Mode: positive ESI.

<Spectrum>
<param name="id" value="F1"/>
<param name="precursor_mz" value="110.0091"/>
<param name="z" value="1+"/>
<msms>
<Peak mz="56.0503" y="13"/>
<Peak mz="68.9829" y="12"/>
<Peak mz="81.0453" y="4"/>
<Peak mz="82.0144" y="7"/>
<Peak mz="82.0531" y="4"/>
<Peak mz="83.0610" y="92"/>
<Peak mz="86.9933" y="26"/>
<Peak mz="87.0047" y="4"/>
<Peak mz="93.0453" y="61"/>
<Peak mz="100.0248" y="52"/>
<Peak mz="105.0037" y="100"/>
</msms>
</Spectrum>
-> Reads as magnesium adduct ion (MgC3H4NO2+). Retention 0.3 min.

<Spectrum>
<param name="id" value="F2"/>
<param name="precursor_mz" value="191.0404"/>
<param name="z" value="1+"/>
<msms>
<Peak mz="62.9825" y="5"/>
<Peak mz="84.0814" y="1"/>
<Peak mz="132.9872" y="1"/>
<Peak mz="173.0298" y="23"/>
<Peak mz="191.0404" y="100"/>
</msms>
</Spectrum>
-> Neutral losses: H2O to 173.0298. No formula scored well. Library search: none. Retention 0.3 min.

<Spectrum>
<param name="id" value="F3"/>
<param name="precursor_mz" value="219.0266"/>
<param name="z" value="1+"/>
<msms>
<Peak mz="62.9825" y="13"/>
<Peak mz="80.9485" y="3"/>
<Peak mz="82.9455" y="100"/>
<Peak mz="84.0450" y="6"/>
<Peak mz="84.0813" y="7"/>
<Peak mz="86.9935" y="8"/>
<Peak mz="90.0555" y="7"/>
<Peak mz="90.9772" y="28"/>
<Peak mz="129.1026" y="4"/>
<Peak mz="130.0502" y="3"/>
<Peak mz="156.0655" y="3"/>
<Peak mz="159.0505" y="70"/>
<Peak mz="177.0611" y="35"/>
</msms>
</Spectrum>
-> Small ions: 90.0555 C3H8NO2+, 84.0450 C4H6NO+. No formula scored well. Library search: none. Retention 0.3 min.

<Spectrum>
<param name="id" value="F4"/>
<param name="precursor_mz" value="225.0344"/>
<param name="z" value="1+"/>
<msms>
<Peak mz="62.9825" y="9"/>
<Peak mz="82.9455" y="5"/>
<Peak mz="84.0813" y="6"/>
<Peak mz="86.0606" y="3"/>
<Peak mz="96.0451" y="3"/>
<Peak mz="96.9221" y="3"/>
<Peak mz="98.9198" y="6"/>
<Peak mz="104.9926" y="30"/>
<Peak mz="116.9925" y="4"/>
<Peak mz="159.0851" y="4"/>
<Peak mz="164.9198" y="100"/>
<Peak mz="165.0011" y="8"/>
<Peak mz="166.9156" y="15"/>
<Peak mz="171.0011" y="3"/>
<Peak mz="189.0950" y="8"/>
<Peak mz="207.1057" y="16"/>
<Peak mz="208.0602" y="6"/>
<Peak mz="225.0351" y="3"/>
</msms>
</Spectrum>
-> Reads as inorganic or metal-containing ion. This scan alone may not settle the call. Retention 0.3 min.

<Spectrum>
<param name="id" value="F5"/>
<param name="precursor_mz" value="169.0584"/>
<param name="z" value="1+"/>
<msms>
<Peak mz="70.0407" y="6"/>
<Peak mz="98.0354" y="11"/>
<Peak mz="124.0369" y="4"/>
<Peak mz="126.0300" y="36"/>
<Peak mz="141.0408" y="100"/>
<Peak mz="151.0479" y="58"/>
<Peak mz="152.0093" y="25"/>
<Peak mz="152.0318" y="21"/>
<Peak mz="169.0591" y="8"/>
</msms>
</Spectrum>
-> [M+Na]+ of C5H10N2O3, probably Glutamine, NC(=O)CCC(N)C(=O)O. Class: Carboxylic acids and derivatives. Retention 0.3 min.
Possible structures for C5H10N2O3 [M+Na]+ (probability): Glutamine, NC(=O)CCC(N)C(=O)O 0.85 | not listed 0.15
Peak assignments: 151.0479: C5H8N2NaO2+ | 152.0318: C5H7NNaO3+ | 169.0591: C5H10N2NaO3+ precursor

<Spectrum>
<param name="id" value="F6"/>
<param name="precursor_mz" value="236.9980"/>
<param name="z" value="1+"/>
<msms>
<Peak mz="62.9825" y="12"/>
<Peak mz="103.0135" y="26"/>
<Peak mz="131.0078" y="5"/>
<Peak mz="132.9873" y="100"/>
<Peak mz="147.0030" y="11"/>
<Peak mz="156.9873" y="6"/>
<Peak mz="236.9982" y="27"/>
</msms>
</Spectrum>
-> Reads as inorganic or metal-containing ion. This scan alone may not settle the call. Retention 0.4 min.

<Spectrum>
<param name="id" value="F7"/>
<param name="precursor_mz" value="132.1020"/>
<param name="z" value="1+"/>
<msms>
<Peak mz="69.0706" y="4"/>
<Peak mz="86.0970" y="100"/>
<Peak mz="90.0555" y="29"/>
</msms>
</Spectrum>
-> [M+H]+ of C6H13NO2; a weak lead is Leucine, CC(C)CC(N)C(=O)O or something close to it. Retention 0.4 min.
Possible structures for C6H13NO2 [M+H]+ (probability): Leucine, CC(C)CC(N)C(=O)O 0.55 | Isoleucine, CCC(C)C(N)C(=O)O 0.06 | not listed 0.39
Peak assignments: 86.0970: C5H12N+ | 90.0555: C3H8NO2+

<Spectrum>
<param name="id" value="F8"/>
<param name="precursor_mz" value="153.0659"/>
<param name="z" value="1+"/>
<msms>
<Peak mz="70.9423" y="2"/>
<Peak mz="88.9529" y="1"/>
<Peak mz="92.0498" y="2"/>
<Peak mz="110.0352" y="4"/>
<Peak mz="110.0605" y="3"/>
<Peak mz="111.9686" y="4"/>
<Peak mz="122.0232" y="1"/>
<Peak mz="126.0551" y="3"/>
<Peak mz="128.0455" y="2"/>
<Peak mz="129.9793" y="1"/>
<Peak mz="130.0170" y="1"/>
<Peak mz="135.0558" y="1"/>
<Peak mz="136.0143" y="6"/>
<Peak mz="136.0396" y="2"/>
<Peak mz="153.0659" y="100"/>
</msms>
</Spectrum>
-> The ion is C7H9N2O2+. Retention 0.4 min.

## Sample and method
Species: Mus musculus
Mass spectrometer: Q Exactive
Preparation in this study: Serum extracted with 80% methanol, injected in 50% methanol with 1 uM sulfadimethoxine; C18 reversed-phase UHPLC on Thermo Q Exactive, positive mode MS/MS.
Extract: 80% methanol
Material: blood serum
Treatment: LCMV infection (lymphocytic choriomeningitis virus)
Method: C18 RP UHPLC, Q Exactive, positive mode
Study: Lab Serum Samples 11122019
